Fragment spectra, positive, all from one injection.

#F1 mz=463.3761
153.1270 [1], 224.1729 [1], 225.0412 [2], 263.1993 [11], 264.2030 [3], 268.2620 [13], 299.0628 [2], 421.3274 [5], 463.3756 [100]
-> Ion formula C27H52NaO4+; adduct and structure open. Another ion of the same compound would help confirm this. Elutes at 417 s.

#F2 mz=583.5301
149.1320 [27] C11H17+, 151.1494 [10], 153.1261 [11], 157.1226 [9] C9H17O2+, 163.1483 [19] C12H19+, 164.1478 [3], 165.1652 [8], 167.1432 [25] C11H19O+, 171.1381 [7] C10H19O2+, 177.1629 [16] C13H21+, 181.0799 [3], 181.1578 [14] C12H21O+, 182.1609 [3], 185.1539 [7] C11H21O2+, 191.1804 [12] C14H23+, 195.1780 [10], 196.1795 [4], 199.1723 [5], 205.1975 [5], 209.1902 [8] C14H25O+, 213.1817 [6], 223.2037 [6], 223.2446 [3], 241.2165 [4], 247.2407 [46], 248.2474 [11], 265.2524 [100] C18H33O+, 266.2588 [19], 283.2634 [26] C18H35O2+, 284.2642 [4], 299.2632 [4], 371.2241 [3], 529.4973 [10] C36H65O2+ (3 H2O lost), 530.5001 [4], 580.4634 [5], 581.4663 [6]
-> [M+H]+ of C36H70O5; a weak lead is 12-(12-hydroxyoctadecanoyloxy)octadecanoic acid, CCCCCCC(O)CCCCCCCCCCC(=O)OC(CCCCCC)CCCCCCCCCCC(=O)O or something close to it. (p = 0.52). Elutes at 420 s.
Structure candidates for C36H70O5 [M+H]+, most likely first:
0.23 12-(12-hydroxyoctadecanoyloxy)octadecanoic acid, CCCCCCC(O)CCCCCCCCCCC(=O)OC(CCCCCC)CCCCCCCCCCC(=O)O
0.08 12-(7-hydroxyoctadecanoyloxy)octadecanoic acid, CCCCCCCCCCCC(O)CCCCCC(=O)OC(CCCCCC)CCCCCCCCCCC(=O)O
0.08 2-(12-hydroxyoctadecanoyloxy)octadecanoic acid, CCCCCCCCCCCCCCCCC(OC(=O)CCCCCCCCCCC(O)CCCCCC)C(=O)O
0.04 2-(18-hydroxyoctadecanoyloxy)octadecanoic acid, CCCCCCCCCCCCCCCCC(OC(=O)CCCCCCCCCCCCCCCCCO)C(=O)O
0.57 none of these

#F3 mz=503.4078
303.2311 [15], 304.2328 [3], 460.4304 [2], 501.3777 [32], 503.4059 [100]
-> Ion formula C30H56NaO4+; adduct and structure open. Another ion of the same compound would help confirm this. Elutes at 406 s.

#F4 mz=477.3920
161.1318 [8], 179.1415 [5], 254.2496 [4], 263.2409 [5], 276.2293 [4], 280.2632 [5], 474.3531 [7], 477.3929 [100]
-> Ion formula C28H54NaO4+; adduct and structure open. Another ion of the same compound would help confirm this. Elutes at 398 s.

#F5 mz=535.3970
335.2194 [26] C18H32NaO4+, 336.2217 [6], 337.2343 [6] C18H34NaO4+, 338.2375 [1], 365.2657 [5] C20H38NaO4+, 366.2701 [1], 379.2817 [5] C21H40NaO4+, 380.2843 [1], 407.3142 [1], 532.3863 [1], 533.4185 [1], 535.3971 [100] C30H56NaO6+ precursor
-> Best ion formula, uncertain: C30H56NaO6+. Elutes at 414 s.

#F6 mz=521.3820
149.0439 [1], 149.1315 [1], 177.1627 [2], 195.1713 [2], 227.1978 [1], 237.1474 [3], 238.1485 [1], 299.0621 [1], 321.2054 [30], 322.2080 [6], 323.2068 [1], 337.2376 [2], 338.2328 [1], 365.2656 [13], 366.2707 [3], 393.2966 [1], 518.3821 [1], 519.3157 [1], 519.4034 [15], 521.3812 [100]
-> Best ion formula, uncertain: C29H54NaO6+. This scan alone may not settle the call. Elutes at 397 s.

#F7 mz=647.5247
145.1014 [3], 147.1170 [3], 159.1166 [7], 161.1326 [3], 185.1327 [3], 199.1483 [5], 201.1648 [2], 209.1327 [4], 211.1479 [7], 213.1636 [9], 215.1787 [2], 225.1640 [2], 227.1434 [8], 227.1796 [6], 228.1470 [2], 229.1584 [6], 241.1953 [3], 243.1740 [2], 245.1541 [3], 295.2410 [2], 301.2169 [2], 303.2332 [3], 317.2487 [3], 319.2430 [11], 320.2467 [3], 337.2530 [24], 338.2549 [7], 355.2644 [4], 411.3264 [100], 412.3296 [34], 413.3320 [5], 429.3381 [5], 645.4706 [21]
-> Best ion formula, uncertain: C40H71O6+. This scan alone may not settle the call. Much of the strong signal is not assigned to this ion. Elutes at 397 s.

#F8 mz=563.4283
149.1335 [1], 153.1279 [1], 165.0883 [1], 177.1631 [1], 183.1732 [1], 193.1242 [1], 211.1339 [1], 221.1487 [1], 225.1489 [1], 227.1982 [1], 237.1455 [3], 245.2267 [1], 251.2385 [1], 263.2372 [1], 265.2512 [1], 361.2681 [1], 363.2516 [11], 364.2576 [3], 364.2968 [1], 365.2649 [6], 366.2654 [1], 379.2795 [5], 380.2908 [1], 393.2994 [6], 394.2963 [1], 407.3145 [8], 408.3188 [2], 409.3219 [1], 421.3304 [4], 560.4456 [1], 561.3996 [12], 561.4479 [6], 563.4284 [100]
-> Best ion formula, uncertain: C32H60NaO6+. This scan alone may not settle the call. Elutes at 415 s.

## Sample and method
Acquired on: maXis
Sample metadata: method: LC-MS/MS, maXis Q-ToF, positive mode; run type: standard; material: synthetic acyl ester mixture with fatty acid C12:0
Title: Synthetic mixtures of acyl esters
